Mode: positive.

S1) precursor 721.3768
177.089 15 C9H14NaO2+
193.120 13 C10H18NaO2+
223.131 12 C11H20NaO3+
519.259 11
527.262 15 C28H40NaO8+ (C8H18O5 lost)
547.288 18 C28H44NaO9+ (C8H14O4 lost)
587.283 28 C30H44NaO10+ (C6H14O3 lost)
633.291 13 C31H46NaO12+ (C5H12O lost)
647.304 100 C32H48NaO12+ (C4H10O lost)
721.378 37 C36H58NaO13+ (precursor)
Annotation: C36H58NaO13+; most likely C36H58O13 as [M+Na]+. No structure assigned. This scan alone may not settle the call. Confidence 0.72. Elutes at 8.1 min.

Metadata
Sample origin: Betula papyrifera
MS platform: Orbitrap Fusion
Run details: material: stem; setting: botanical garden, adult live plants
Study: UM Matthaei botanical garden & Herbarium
